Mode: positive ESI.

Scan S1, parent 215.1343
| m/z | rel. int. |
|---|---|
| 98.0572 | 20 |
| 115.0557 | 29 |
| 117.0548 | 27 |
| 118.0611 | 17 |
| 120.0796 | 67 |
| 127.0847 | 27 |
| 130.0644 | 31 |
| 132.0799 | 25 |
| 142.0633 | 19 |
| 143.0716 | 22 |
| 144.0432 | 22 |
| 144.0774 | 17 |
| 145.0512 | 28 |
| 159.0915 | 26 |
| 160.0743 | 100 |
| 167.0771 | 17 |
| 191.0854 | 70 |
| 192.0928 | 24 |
No formula scored well. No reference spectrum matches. Observed at 242 s.

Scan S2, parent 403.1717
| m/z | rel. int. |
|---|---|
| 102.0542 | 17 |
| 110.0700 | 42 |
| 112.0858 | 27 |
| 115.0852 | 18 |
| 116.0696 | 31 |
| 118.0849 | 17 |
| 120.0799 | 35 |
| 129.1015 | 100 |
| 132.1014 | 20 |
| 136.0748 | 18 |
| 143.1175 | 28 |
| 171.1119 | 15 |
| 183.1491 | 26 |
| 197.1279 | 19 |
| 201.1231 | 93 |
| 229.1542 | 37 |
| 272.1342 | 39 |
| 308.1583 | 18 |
By mass alone: 118.0849 C5H12NO2+, 116.0696 C5H10NO2+, 115.0852 C5H11N2O+, 102.0542 C4H8NO2+. No formula scored well. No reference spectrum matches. Observed at 243 s.

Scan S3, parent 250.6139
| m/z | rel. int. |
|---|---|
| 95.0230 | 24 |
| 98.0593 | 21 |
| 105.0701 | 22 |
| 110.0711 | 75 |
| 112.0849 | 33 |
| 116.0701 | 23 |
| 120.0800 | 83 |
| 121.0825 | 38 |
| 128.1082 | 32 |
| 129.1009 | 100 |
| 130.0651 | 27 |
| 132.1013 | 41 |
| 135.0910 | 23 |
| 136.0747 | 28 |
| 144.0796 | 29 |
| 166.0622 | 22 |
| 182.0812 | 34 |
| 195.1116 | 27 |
No formula scored well. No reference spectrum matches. Observed at 245 s.

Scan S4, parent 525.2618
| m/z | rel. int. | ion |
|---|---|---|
| 102.0538 | 2 |  |
| 110.0700 | 4 | C5H8N3+ |
| 115.0851 | 3 |  |
| 116.0699 | 2 |  |
| 129.1016 | 3 |  |
| 130.0495 | 4 | C5H8NO3+ |
| 147.0757 | 21 | C5H11N2O3+ |
| 211.1440 | 2 |  |
| 213.1225 | 2 |  |
| 226.1200 | 3 |  |
| 227.1027 | 7 |  |
| 244.1290 | 100 |  |
| 245.1324 | 11 |  |
| 314.1706 | 3 |  |
| 357.2126 | 3 |  |
Best ion formula, uncertain: C23H37N6O8+. Confidence 0.53. Observed at 248 s.

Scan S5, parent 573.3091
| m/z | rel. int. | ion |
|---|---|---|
| 120.0801 | 15 |  |
| 127.0860 | 23 | C6H11N2O+ |
| 136.0748 | 32 | C8H10NO+ |
| 155.0812 | 29 | C7H11N2O2+ |
| 169.1089 | 12 |  |
| 175.0893 | 19 |  |
| 181.0972 | 13 | C9H13N2O2+ |
| 183.1490 | 20 |  |
| 211.1436 | 12 | C11H19N2O2+ |
| 217.1325 | 24 | C13H17N2O+ |
| 229.1544 | 29 |  |
| 245.1277 | 16 |  |
| 286.1766 | 24 |  |
| 292.1293 | 12 |  |
| 330.2025 | 16 |  |
| 331.1616 | 14 |  |
| 428.2138 | 17 |  |
| 573.3139 | 100 | precursor |
C27H41N8O6+; most likely C27H40N8O6 as [M+H]+. No structure assigned. A better scan would help confirm this. Confidence 0.78. Observed at 249 s.

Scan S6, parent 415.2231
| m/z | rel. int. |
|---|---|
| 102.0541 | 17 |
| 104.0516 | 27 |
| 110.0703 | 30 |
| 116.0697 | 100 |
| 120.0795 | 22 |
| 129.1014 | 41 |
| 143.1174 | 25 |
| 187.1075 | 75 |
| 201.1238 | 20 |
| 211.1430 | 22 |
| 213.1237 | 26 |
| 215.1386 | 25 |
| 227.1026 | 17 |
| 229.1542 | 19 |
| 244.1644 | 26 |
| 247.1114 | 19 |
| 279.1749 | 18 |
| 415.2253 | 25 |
By mass alone: 116.0697 C5H10NO2+, 102.0541 C4H8NO2+. Candidate ion formulas, none certain: C20H35N2O5S+ (96% of fragment height). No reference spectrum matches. Observed at 250 s.

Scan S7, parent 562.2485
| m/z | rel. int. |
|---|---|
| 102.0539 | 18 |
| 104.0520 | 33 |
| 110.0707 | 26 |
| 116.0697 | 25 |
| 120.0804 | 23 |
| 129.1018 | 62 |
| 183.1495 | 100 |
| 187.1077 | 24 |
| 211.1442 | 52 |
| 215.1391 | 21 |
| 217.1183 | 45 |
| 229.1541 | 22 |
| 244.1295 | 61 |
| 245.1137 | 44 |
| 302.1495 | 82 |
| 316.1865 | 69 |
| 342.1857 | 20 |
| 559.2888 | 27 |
By mass alone: 116.0697 C5H10NO2+, 102.0539 C4H8NO2+. No formula scored well. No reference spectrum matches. Observed at 251 s.

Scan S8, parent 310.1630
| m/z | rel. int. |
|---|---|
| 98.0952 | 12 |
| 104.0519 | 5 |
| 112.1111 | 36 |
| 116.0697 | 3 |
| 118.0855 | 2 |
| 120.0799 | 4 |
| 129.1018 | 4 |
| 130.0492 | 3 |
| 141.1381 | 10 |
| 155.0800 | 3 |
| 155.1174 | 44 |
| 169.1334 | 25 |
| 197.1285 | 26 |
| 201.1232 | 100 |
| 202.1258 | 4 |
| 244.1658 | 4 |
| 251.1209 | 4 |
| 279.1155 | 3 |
By mass alone: 141.1381 C8H17N2+, 112.1111 C7H14N+, 98.0952 C6H12N+. No formula scored well. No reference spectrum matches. Observed at 260 s.

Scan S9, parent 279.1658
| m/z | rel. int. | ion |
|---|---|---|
| 101.1056 | 11 | C5H13N2+ |
| 110.0702 | 14 |  |
| 120.0800 | 100 |  |
| 121.0831 | 12 |  |
| 129.1016 | 76 |  |
| 138.1263 | 10 | C9H16N+ |
| 141.1014 | 16 | C7H13N2O+ |
| 169.0964 | 10 | C8H13N2O2+ |
| 183.1485 | 27 |  |
| 191.0854 | 43 |  |
| 192.0931 | 62 |  |
| 193.0963 | 9 |  |
| 197.1640 | 13 | C11H21N2O+ (loss of C4H2O2) |
| 202.0778 | 12 |  |
| 203.0853 | 20 |  |
| 205.1007 | 11 |  |
| 220.0885 | 63 |  |
| 221.0911 | 10 |  |
C15H23N2O3+; most likely C15H22N2O3 as [M+H]+. No structure assigned. A better scan would help confirm this. Confidence 0.75. Observed at 261 s.

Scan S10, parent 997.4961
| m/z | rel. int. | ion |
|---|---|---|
| 110.0708 | 8 | C5H8N3+ |
| 217.1187 | 8 |  |
| 266.1241 | 10 |  |
| 314.1712 | 45 |  |
| 315.1745 | 8 |  |
| 346.1513 | 31 |  |
| 363.1772 | 22 |  |
| 364.1808 | 7 |  |
| 446.2137 | 19 |  |
| 474.2095 | 100 |  |
| 475.2119 | 29 |  |
| 524.3079 | 8 |  |
| 571.2612 | 15 |  |
| 656.3492 | 14 |  |
| 684.3458 | 79 |  |
| 685.3483 | 31 |  |
| 686.3503 | 6 |  |
| 997.5011 | 95 | precursor |
C46H69N12O13+; most likely C46H68N12O13 as [M+H]+. No structure assigned. Confidence 0.73. Observed at 261 s.
Candidates for C46H68N12O13 [M+H]+, with the chance of each: CC(C)CC(NC(=O)C1CCCN1C(=O)C(CCC(N)=O)NC(=O)C(Cc1cnc[nH]1)NC(=O)C1CCCN1C(=O)C1CCC(=O)N1)C(=O)N1CCCC1C(=O)N1CCCC1C(=O)NC(C(=O)O)C(C)O (in silico) 0.08 | CCC(C)C(NC(=O)C1CCCN1C(=O)C(CCC(N)=O)NC(=O)C(Cc1cnc[nH]1)NC(=O)C1CCCN1C(=O)C1CCC(=O)N1)C(=O)N1CCCC1C(=O)N1CCCC1C(=O)NC(C(=O)O)C(C)O (in silico) 0.03 | other 0.89

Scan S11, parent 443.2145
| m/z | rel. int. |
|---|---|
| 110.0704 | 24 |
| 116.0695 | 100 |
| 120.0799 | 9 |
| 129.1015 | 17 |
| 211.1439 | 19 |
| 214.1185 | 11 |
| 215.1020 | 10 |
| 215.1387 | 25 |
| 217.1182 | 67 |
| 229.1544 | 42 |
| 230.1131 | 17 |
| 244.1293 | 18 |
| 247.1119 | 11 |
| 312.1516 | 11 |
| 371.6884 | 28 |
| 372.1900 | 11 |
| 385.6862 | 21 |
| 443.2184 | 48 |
By mass alone: 116.0695 C5H10NO2+. Candidate ion formulas, none certain: C24H31N2O6+ (86% of fragment height). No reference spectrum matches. Observed at 264 s.

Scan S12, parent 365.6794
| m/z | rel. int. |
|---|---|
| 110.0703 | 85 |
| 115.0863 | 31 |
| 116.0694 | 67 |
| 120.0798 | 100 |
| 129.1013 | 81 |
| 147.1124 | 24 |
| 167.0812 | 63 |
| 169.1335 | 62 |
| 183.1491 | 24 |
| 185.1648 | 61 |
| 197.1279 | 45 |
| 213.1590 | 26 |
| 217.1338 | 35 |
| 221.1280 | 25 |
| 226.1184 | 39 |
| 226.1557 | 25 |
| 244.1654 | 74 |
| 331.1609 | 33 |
By mass alone: 116.0694 C5H10NO2+, 115.0863 C5H11N2O+. No formula scored well. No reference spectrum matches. Observed at 268 s.

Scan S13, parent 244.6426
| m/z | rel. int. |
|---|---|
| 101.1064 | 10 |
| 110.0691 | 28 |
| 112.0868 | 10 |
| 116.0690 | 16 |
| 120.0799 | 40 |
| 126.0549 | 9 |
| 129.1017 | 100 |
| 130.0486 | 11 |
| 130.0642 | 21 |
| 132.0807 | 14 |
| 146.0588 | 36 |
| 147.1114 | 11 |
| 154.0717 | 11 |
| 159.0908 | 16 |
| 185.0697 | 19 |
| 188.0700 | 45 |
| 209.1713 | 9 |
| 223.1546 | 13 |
No formula scored well. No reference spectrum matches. Observed at 269 s.

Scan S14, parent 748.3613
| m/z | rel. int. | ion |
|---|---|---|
| 116.0697 | 9 | C5H10NO2+ |
| 129.1012 | 13 |  |
| 217.1330 | 27 |  |
| 226.1183 | 12 |  |
| 226.1554 | 12 |  |
| 230.1136 | 15 |  |
| 233.0947 | 14 |  |
| 244.1296 | 14 |  |
| 244.1652 | 100 | C11H22N3O3+ |
| 245.1285 | 16 |  |
| 261.0903 | 19 |  |
| 263.1386 | 9 |  |
| 284.1244 | 9 |  |
| 358.1436 | 10 |  |
| 472.2403 | 12 |  |
| 488.2858 | 26 |  |
| 643.3311 | 12 |  |
| 748.3665 | 77 | precursor |
[M+H]+ of C35H53N7O9S; a weak lead is CSCCC(NC(=O)C(N)CCC(=O)O)C(=O)N1CCCC1C(=O)NC(Cc1ccccc1)C(=O)N1CCCC1C(=O)NC(CCCCN)C(=O)O or something close to it. Confidence 0.51. Observed at 270 s.
Candidates for C35H53N7O9S [M+H]+, with the chance of each: CSCCC(NC(=O)C(N)CCC(=O)O)C(=O)N1CCCC1C(=O)NC(Cc1ccccc1)C(=O)N1CCCC1C(=O)NC(CCCCN)C(=O)O 0.38 | CSCCC(N)C(=O)NC(CCC(=O)O)C(=O)N1CCCC1C(=O)NC(Cc1ccccc1)C(=O)N1CCCC1C(=O)NC(CCCCN)C(=O)O (in silico) 0.04 | other 0.58

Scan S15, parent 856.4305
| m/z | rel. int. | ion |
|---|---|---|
| 155.0807 | 13 | C7H11N2O2+ |
| 186.1235 | 14 | C8H16N3O2+ |
| 214.1184 | 7 | C9H16N3O3+ |
| 256.1290 | 7 |  |
| 284.1240 | 80 |  |
| 285.1270 | 10 |  |
| 369.2133 | 20 |  |
| 397.2078 | 55 |  |
| 398.2108 | 10 |  |
| 496.2762 | 22 |  |
| 497.2350 | 6 |  |
| 497.2795 | 5 |  |
| 610.3185 | 12 |  |
| 643.3285 | 100 |  |
| 644.3315 | 31 |  |
| 645.3335 | 5 |  |
| 709.3850 | 7 |  |
| 856.4344 | 36 | precursor |
C37H62N9O14+; most likely C37H61N9O14 as [M+H]+. No structure assigned. Class: Carboxylic acids and derivatives. Confidence 0.85. Observed at 271 s.
Candidates for C37H61N9O14 [M+H]+, with the chance of each: CCC(C)C(NC(=O)C(CCC(=O)O)NC(=O)CNC(=O)C1CCCN1C(=O)C(NC(=O)C(N)CC(N)=O)C(C)C)C(=O)NC(C(=O)NC(CCC(=O)O)C(=O)O)C(C)C (in silico) 0.07 | CC(C)CC(NC(=O)C(CCC(=O)O)NC(=O)CNC(=O)C1CCCN1C(=O)C(NC(=O)C(N)CC(N)=O)C(C)C)C(=O)NC(C(=O)NC(CCC(=O)O)C(=O)O)C(C)C (in silico) 0.04 | other 0.89

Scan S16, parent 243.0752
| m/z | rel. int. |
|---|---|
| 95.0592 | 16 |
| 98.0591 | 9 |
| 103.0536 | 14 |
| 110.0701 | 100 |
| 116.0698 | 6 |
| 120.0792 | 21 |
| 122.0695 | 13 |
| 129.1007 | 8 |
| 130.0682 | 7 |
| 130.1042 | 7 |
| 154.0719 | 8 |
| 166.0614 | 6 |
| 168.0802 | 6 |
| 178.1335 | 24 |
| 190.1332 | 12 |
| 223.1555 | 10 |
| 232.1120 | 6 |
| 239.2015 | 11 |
Candidate ion formulas, none certain: C13H11N2O3+ (60% of fragment height). The first would be C13H10N2O3 as [M+H]+. Under C13H11N2O3+: fragment formulas: 168.0802 C12H10N+, 103.0536 C8H7+, 95.0592 C5H7N2+. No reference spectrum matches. Observed at 271 s.

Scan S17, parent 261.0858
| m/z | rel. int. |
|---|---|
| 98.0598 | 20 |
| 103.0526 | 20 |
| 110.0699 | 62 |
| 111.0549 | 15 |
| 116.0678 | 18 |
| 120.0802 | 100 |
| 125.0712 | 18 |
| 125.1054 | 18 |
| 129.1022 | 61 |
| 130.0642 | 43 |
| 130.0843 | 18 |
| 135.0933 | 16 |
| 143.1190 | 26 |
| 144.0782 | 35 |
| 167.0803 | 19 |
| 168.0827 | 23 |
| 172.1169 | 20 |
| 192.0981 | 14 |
No formula scored well. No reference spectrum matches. Observed at 272 s.

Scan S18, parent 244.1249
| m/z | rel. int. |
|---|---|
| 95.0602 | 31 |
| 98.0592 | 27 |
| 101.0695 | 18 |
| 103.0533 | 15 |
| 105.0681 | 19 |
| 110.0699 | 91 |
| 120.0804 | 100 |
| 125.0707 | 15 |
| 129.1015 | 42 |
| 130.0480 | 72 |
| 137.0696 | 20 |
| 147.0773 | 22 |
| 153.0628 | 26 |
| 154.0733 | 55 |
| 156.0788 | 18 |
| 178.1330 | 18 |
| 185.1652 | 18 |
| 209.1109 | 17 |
Losses from the precursor: C3H9NO2 to 153.0628. By mass alone: 101.0695 C4H9N2O+. No formula scored well. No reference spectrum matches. Observed at 274 s.

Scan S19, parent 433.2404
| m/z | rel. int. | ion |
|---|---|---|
| 102.0537 | 5 | C4H8NO2+ |
| 110.0705 | 9 | C5H8N3+ |
| 120.0802 | 7 |  |
| 129.1015 | 8 |  |
| 141.1015 | 5 | C7H13N2O+ |
| 143.1175 | 11 | C7H15N2O+ |
| 156.0767 | 4 | C6H10N3O2+ |
| 169.0971 | 4 | C8H13N2O2+ |
| 171.1132 | 6 | C8H15N2O2+ |
| 185.1649 | 4 | C10H21N2O+ |
| 215.1390 | 18 |  |
| 216.1423 | 19 |  |
| 217.1431 | 21 |  |
| 229.1539 | 4 |  |
| 244.1660 | 5 |  |
| 263.1392 | 100 |  |
| 264.1417 | 12 |  |
| 334.1756 | 4 | C17H24N3O4+ (loss of C5H9NO) |
[M+H]+ of C22H32N4O5; a weak lead is CC(N)C(=O)NC(C(=O)N1CCCC1C(=O)NC(Cc1ccccc1)C(=O)O)C(C)C or something close to it. Confidence 0.50. Observed at 277 s.
Candidates for C22H32N4O5 [M+H]+, with the chance of each: CC(N)C(=O)NC(C(=O)N1CCCC1C(=O)NC(Cc1ccccc1)C(=O)O)C(C)C 0.12 | CC(NC(=O)C(N)C(C)C)C(=O)N1CCCC1C(=O)NC(Cc1ccccc1)C(=O)O (in silico) 0.04 | other 0.84

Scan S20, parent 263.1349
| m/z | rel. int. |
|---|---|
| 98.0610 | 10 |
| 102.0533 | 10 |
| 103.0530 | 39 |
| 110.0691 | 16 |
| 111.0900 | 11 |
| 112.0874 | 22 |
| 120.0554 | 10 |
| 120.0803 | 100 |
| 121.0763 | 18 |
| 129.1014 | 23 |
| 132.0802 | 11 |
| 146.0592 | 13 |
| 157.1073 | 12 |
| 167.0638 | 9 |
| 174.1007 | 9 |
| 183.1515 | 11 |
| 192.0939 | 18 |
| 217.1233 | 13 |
By mass alone: 102.0533 C4H8NO2+. Candidate ion formulas, none certain: C14H19N2O3+ (78% of fragment height). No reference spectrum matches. Observed at 278 s.

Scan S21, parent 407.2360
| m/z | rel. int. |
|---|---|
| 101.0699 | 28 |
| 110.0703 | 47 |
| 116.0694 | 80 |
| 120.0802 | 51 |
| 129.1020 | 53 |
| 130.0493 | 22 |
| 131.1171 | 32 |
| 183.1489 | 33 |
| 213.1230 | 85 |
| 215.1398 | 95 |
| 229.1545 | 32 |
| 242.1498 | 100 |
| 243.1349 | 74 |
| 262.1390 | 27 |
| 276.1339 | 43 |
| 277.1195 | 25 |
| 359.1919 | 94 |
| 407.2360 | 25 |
By mass alone: 116.0694 C5H10NO2+, 101.0699 C4H9N2O+. Candidate ion formulas, none certain: C18H35N2O8+ (96% of fragment height). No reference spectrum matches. Observed at 282 s.

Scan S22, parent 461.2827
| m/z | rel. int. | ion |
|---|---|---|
| 98.0588 | 18 | C5H8NO+ |
| 110.0703 | 71 | C5H8N3+ |
| 126.0546 | 19 | C6H8NO2+ |
| 157.0967 | 20 | C7H13N2O2+ |
| 169.1334 | 58 | C9H17N2O+ |
| 178.1335 | 12 | C10H16N3+ |
| 183.1486 | 10 |  |
| 197.1284 | 49 | C10H17N2O2+ |
| 205.1003 | 12 | C16H13+ |
| 223.1552 | 43 | C11H19N4O+ |
| 229.1546 | 79 |  |
| 230.1581 | 10 |  |
| 251.1501 | 37 |  |
| 263.1391 | 100 | C14H19N2O3+ |
| 264.1422 | 16 |  |
| 360.1917 | 83 | C19H26N3O4+ |
| 361.1943 | 20 |  |
| 459.2602 | 9 |  |
Best ion formula, uncertain: C23H37N6O4+. Confidence 0.57. Observed at 287 s.

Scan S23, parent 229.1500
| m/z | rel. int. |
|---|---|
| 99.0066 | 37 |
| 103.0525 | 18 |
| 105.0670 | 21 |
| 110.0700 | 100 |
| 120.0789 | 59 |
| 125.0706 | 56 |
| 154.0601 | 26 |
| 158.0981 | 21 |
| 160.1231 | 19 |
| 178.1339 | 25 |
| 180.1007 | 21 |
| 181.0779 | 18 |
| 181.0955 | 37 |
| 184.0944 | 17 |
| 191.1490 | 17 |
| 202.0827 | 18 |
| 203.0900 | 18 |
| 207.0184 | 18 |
Losses from the precursor: C2H7N to 184.0944. No formula scored well. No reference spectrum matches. Observed at 287 s.

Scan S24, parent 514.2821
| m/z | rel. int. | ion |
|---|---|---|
| 110.0707 | 11 | C5H8N3+ |
| 116.0701 | 13 | C5H10NO2+ |
| 120.0798 | 8 |  |
| 127.0853 | 7 | C6H11N2O+ |
| 129.1021 | 15 |  |
| 143.1179 | 8 | C7H15N2O+ |
| 155.0806 | 17 | C7H11N2O2+ |
| 169.1330 | 6 | C9H17N2O+ |
| 183.1492 | 7 |  |
| 187.0723 | 7 |  |
| 213.1235 | 12 | C10H17N2O3+ |
| 215.1377 | 13 |  |
| 217.1331 | 6 | C13H17N2O+ |
| 229.1545 | 100 |  |
| 230.1563 | 10 |  |
| 245.1284 | 7 |  |
| 267.1084 | 7 |  |
| 270.1440 | 7 | C12H20N3O4+ |
Best ion formula, uncertain: C23H40N5O8+. Another ion of the same compound would help confirm this. Confidence 0.67. Observed at 288 s.

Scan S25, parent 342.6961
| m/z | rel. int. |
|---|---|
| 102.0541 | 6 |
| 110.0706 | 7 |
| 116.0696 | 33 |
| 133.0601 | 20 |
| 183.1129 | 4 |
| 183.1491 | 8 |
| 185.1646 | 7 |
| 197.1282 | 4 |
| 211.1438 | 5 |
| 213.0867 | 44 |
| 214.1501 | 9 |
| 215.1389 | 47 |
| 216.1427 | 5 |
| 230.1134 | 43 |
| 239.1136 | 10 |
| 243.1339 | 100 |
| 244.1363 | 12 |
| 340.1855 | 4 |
By mass alone: 116.0696 C5H10NO2+, 102.0541 C4H8NO2+. No formula scored well. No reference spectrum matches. Observed at 292 s.

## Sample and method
Source: Photorhabdus or Xenorhabdus
MS platform: impact
Preparation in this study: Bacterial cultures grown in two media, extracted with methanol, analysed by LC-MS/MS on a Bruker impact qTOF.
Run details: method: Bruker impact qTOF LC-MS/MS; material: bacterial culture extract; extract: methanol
Project: PhotoXeno Thai screen
